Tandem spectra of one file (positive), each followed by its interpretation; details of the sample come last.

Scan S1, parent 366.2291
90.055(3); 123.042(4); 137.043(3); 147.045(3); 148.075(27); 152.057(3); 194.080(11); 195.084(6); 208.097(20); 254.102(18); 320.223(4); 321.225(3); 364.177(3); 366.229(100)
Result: C20H32NO5+; most likely C20H31NO5 as [M+H]+. No structure assigned. A better scan would help confirm this. (p = 0.75). Eluted at 2.8 min.
Peaks:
90.055 C3H8NO2+
123.042 C7H7O2+
137.043 C4H9O5+
147.045 C9H7O2+
148.075 C9H10NO+
194.080 C10H12NO3+
208.097 C11H14NO3+
254.102 C12H16NO5+
320.223 C19H30NO3+ (loss of CH2O2)
366.229 C20H32NO5+ (precursor)

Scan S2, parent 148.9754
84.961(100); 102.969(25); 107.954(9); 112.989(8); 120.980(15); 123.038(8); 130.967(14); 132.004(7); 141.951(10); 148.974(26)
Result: Probably not a sample metabolite as such: iron adduct ion, FeC2H7NO3+. (p = 0.96). Eluted at 0.9 min.

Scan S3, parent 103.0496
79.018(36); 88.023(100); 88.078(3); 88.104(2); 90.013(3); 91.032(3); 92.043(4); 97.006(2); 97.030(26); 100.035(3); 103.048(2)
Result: Ion formula probably C3H7N2O2+. A better scan would help confirm this. Some main peaks are unassigned, so the spectrum may be mixed. Eluted at 2.0 min.

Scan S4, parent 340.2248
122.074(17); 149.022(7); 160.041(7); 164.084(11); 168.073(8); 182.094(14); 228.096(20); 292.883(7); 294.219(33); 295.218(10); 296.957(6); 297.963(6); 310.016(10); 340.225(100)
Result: Composition C17H30N3O4+; not identified further. A better scan would help confirm this. Eluted at 2.5 min.

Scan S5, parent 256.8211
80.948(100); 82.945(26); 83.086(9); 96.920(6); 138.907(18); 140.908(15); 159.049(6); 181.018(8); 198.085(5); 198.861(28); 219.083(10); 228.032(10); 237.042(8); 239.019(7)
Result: Reads as inorganic or metal-containing ion. (p = 0.80). Eluted at 0.3 min.

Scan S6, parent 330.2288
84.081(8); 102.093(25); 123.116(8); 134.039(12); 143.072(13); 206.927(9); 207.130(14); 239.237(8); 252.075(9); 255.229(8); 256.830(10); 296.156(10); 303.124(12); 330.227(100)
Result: Ion formula probably C17H32NO5+. A better scan would help confirm this. Eluted at 2.1 min.

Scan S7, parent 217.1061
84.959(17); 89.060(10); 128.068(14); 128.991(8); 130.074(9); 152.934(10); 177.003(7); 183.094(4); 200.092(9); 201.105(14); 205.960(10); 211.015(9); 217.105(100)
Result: Ion formula probably C10H17O5+. Possibly formed in the source. Eluted at 1.0 min.

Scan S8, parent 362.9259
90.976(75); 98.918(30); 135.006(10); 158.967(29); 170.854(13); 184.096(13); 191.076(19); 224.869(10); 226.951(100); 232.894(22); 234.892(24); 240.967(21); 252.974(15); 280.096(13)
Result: Reads as inorganic or metal-containing ion. A better scan would help confirm this. (p = 0.78). Eluted at 0.3 min.

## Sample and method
Organism or sample type: Mus musculus
Mass spectrometer: maXis
Preparation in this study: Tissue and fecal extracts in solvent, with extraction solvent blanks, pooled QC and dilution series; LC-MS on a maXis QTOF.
Dataset: CalTech murine model autism study
Keywords: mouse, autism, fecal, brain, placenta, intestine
